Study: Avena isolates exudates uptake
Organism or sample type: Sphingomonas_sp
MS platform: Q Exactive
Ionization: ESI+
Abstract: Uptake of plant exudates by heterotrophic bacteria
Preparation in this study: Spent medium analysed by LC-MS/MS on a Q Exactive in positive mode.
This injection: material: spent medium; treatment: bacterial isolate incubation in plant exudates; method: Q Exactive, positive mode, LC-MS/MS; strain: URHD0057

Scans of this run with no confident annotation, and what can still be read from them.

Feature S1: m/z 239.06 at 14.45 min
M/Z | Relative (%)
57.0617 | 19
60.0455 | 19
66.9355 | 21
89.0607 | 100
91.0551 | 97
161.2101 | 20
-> Low-mass fragments fit 91.0551 C7H7+, 89.0607 C4H9O2+. Often a marker: 91.0551 (benzyl or tropylium), 89.0607 (polyethylene glycol unit); isomers are possible.

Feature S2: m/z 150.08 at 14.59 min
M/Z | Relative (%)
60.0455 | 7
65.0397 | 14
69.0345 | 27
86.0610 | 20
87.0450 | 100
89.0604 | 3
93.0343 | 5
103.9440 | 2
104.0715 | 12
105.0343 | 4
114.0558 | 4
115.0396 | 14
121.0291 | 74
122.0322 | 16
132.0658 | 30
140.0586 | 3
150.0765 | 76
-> Low-mass fragments fit 93.0343 C6H5O+.

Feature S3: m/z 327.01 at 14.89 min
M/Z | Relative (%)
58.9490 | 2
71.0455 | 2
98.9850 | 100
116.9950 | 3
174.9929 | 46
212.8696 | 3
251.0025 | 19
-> No confident match or formula.

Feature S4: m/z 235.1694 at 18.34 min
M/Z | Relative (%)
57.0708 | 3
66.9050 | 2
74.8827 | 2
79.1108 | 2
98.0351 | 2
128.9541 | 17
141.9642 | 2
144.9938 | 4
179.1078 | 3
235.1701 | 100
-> Low-mass fragments fit 57.0708 C4H9+.

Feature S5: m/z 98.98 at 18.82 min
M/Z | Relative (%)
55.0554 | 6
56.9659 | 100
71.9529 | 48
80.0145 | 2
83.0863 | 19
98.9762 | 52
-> Reads as inorganic or metal-containing ion.

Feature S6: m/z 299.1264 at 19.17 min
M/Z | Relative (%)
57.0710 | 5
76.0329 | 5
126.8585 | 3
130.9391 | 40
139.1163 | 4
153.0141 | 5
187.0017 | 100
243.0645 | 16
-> Not annotated.

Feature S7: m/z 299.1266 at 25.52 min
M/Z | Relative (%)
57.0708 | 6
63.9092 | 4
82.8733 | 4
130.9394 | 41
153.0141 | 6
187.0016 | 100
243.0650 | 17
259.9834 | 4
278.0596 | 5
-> Low-mass fragments fit 57.0708 C4H9+.

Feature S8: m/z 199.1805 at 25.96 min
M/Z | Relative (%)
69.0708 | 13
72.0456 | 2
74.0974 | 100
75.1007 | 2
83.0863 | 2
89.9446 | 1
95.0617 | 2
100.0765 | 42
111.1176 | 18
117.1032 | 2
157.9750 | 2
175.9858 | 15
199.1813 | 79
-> Low-mass fragments fit 111.1176 C8H15+, 100.0765 C5H10NO+, 74.0974 C4H12N+, 69.0708 C5H9+.
